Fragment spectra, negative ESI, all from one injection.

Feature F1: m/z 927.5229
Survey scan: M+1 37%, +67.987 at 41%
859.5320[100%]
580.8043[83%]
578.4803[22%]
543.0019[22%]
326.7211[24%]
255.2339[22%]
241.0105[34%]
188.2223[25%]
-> Ion formula probably C46H81NaO15P-. This ion alone may not settle the call. RT 456 s. Energy setting: 25.

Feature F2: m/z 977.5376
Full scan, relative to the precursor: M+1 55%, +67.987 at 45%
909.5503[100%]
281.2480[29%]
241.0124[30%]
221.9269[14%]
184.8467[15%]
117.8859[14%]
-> Tentatively the lipid PI 40:6 (C49H83O13P, [M-H+HCOONa]-). This ion alone may not settle the call. Confidence 0.66. RT 437 s. Energy setting: 25.

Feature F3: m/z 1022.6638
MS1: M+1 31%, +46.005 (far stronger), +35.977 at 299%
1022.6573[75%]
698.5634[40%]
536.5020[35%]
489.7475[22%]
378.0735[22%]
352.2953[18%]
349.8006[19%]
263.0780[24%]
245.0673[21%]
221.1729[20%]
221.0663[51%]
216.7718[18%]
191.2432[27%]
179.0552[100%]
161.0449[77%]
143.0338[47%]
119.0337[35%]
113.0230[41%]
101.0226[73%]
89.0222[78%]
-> Tentatively iGb3Cer d18:1/16:0, CCCCCCCCCCCCCC=CC(O)C(COC1OC(CO)C(OC2OC(CO)C(O)C(OC3OC(CO)C(O)C(O)C3O)C2O)C(O)C1O)NC(=O)CCCCCCCCCCCCCCC or a related isomer (C52H97NO18, [M-H]-). RT 472 s. Energy setting: 25.

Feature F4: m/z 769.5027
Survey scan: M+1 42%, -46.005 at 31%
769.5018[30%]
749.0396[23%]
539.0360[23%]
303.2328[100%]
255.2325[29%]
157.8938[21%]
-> Ion formula probably C42H74O10P-. Likely class: Glycerophospholipids. Confidence 0.81. RT 450 s. Energy setting: 25.

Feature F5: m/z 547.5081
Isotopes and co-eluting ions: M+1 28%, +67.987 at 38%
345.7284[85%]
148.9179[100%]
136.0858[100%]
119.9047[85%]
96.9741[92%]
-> Likely inorganic or metal-containing ion. Confidence 0.65. RT 460 s. Energy setting: 25.

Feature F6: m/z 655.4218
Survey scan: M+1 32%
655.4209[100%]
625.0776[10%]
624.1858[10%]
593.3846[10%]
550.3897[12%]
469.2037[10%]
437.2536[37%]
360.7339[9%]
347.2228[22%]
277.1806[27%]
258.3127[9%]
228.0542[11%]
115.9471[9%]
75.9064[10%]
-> C39H59O8-; most likely C39H60O8 as [M-H]-. No structure assigned. Confidence 0.71. RT 427 s. Energy setting: 25.
Possible structures for C39H60O8 [M-H]- (probability): CC(C)(C)c1cc(CCC(=O)OCC(CO)(CO)COC(=O)CCc2cc(C(C)(C)C)c(O)c(C(C)(C)C)c2)cc(C(C)(C)C)c1O (0.39); not listed (0.61)

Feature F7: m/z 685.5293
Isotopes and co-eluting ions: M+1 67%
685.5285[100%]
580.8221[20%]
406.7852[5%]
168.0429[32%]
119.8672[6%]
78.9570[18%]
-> Likely the lipid SM 33:2;O2 (C38H75N2O6P, [M-H]-). RT 424 s. Energy setting: 25.

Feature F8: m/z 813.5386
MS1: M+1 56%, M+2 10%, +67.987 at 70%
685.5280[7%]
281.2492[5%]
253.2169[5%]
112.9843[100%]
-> Ion formula C41H79N2NaO10P-; adduct and structure open. This ion alone may not settle the call. RT 421 s. Energy setting: 25.

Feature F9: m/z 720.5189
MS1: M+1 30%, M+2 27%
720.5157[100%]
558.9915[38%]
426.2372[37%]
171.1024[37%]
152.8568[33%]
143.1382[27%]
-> Ion formula probably C38H75NO9P-. RT 475 s. Energy setting: 25.

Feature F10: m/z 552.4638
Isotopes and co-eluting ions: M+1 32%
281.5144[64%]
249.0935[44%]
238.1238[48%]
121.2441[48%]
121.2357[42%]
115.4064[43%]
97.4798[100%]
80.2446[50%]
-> Ion formula probably C33H62NO5-. This scan alone may not settle the call. Some main peaks are unassigned, so the spectrum may be mixed. RT 436 s. Energy setting: 25.

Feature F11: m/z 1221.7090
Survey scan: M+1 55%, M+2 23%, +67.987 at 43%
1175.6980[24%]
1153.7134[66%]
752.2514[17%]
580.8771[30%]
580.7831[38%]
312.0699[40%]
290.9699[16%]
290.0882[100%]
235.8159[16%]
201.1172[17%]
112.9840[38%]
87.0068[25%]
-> Ion formula probably C58H106N2NaO23-. This ion alone may not settle the call. RT 425 s. Energy setting: 25.

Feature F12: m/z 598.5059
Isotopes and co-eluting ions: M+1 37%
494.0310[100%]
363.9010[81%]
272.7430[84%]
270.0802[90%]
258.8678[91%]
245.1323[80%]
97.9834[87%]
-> Ion formula probably C35H68NO6-. This scan alone may not settle the call. Some main peaks are unassigned, so the spectrum may be mixed. RT 461 s. Energy setting: 25.

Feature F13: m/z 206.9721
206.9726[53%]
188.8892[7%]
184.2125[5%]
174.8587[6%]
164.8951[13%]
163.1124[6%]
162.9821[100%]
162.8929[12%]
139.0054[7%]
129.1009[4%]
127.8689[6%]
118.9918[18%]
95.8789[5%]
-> Likely inorganic or metal-containing ion. Confidence 0.80. RT 464 s. Energy setting: 25.

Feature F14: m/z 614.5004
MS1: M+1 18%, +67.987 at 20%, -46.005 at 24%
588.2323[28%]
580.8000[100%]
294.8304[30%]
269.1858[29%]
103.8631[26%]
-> Likely inorganic or metal-containing ion. Confidence 0.65. RT 429 s. Energy setting: 25.

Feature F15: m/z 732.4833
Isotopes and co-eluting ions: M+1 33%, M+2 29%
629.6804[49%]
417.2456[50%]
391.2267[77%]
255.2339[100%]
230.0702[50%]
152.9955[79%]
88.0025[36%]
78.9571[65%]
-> Ion formula probably C38H71NO10P-. RT 435 s. Energy setting: 25.

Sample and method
Instrument: Thermo Q Exactive Orbitrap
Study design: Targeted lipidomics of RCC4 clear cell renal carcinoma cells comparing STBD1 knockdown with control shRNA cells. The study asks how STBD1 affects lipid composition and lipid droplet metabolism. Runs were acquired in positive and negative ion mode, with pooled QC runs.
Preparation in this study: Cell pellets extracted with methanol-chloroform, organic phase dried and reconstituted in 50% isopropanol/acetonitrile; reversed-phase C18 UPLC (CSH), Q Exactive Orbitrap, DDA, positive and negative modes.
Sample metadata: method: negative ion mode; run type: pooled QC; material: Renal cancer cells (RCC4)
Title: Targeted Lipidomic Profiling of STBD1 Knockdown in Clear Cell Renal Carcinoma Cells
